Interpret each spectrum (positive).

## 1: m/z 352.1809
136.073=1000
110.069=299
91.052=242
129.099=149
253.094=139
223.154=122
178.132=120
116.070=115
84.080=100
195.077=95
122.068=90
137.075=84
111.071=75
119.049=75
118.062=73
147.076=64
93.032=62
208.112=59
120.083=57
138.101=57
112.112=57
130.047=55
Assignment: C17H26N3O5+; most likely C17H25N3O5 as [M+H]+. No structure assigned. A better scan would help confirm this. Confidence 0.74. Retention 167 s.
Chance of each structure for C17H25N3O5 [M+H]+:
  0.05 CC(=O)NCCCCC(NC(=O)C(N)Cc1ccc(O)cc1)C(=O)O (in silico)
  0.04 Tyr-Val-Ala, CC(NC(=O)C(NC(=O)C(N)Cc1ccc(O)cc1)C(C)C)C(=O)O
  0.04 Tyr-Leu-Gly, CC(C)CC(NC(=O)C(N)Cc1ccc(O)cc1)C(=O)NCC(=O)O
  0.04 Tyr-Ala-Val, CC(NC(=O)C(N)Cc1ccc(O)cc1)C(=O)NC(C(=O)O)C(C)C
  0.04 Tyr-Ile-Gly, CCC(C)C(NC(=O)C(N)Cc1ccc(O)cc1)C(=O)NCC(=O)O
  0.79 something else
Peaks:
  84.080 C5H10N+
  91.052 C7H7+
  93.032 C6H5O+
  110.069 C5H8N3+
  112.112 C7H14N+
  116.070 C5H10NO2+
  119.049 C8H7O+
  130.047 C5H8NO3+
  136.073 C8H10NO+
  138.101 C7H12N3+
  147.076 C5H11N2O3+
  178.132 C10H16N3+ (C7H10O5 lost)
  195.077 C14H11O+ (C3H15N3O4 lost)
  208.112 C15H14N+ (C2H12N2O5 lost)
  253.094 C15H13N2O2+ (C2H13NO3 lost)

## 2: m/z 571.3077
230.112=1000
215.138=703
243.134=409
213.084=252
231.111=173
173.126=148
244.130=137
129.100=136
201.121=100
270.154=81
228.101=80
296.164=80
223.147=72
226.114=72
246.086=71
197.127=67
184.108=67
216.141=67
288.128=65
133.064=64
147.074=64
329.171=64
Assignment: C25H43N6O9+; most likely C25H42N6O9 as [M+H]+. No structure assigned. Class: Polypeptides. A better scan would help confirm this. Confidence 0.92. Retention 180 s.
Chance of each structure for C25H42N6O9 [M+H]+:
  0.44 CCC(C)C(NC(=O)C(N)CCC(=O)O)C(=O)NC(C(=O)N1CCCC1C(=O)NC(CC(N)=O)C(=O)O)C(C)C
  0.56 something else
Peaks:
  133.064 C9H9O+
  147.074 C5H11N2O3+
  173.126 C8H17N2O2+
  197.127 C10H17N2O2+
  201.121 C9H17N2O3+
  215.138 C10H19N2O3+
  226.114 C5H16N5O5+
  228.101 C14H14NO2+
  230.112 C9H16N3O4+
  231.111 C13H15N2O2+
  244.130 C15H18NO2+
  296.164 C19H22NO2+

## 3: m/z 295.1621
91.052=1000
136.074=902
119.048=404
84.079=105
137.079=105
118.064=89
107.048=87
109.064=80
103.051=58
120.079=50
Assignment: [M+H]+ of C15H22N2O4; probably H-Tyr-Leu-OH, CC(C)CC(NC(=O)C(N)Cc1ccc(O)cc1)C(=O)O or a near isomer. A better scan would help confirm this. Confidence 0.76. Retention 182 s.
Chance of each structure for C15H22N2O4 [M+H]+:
  0.29 H-Tyr-Leu-OH, CC(C)CC(NC(=O)C(N)Cc1ccc(O)cc1)C(=O)O
  0.07 H-Tyr-Ile-OH, CCC(C)C(NC(=O)C(N)Cc1ccc(O)cc1)C(=O)O
  0.64 something else
Peaks:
  84.079 C5H10N+
  91.052 C7H7+
  103.051 C3H7N2O2+ (C12H16O2 lost)
  107.048 C7H7O+ (C8H16N2O3 lost)
  109.064 C7H9O+ (C8H14N2O3 lost)
  118.064 C8H8N+ (C7H15NO4 lost)
  119.048 C8H7O+ (C7H16N2O3 lost)
  120.079 C8H10N+ (C7H13NO4 lost)
  136.074 C8H10NO+ (C7H13NO3 lost)

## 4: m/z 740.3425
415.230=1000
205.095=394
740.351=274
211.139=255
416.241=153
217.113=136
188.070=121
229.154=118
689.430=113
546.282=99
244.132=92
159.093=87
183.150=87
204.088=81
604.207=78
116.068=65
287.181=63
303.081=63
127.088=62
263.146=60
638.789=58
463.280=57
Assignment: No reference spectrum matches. No confident formula. Neutral losses: C12H20O10 to 416.241. Fragments with one fitting formula: 116.068 C5H10NO2+. Retention 233 s.

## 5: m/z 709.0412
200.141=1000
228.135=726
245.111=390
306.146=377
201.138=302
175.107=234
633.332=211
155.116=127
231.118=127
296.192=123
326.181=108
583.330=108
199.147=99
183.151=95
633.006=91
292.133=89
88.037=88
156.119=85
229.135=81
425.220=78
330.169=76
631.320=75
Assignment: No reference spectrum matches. No confident formula. Fragments with one fitting formula: 88.037 C3H6NO2+. Retention 275 s.

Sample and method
Species: Mus musculus
Acquired on: maXis
Preparation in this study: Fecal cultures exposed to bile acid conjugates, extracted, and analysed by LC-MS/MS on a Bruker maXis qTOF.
Study design: Fecal cultures were incubated with microbially conjugated bile acids (amino acid conjugates of Gly, Ile, Leu, Phe, Tyr) at three concentrations. Blanks, extraction blanks, no-sample wells and unexposed fecal samples serve as controls.
Material: fecal culture
Dose: 25 uM
Method: LC-MS maXis
Treatment: Leu-conjugated bile acid
Dataset: Fecul Cultures with Microbially Conjugated Bile Acids
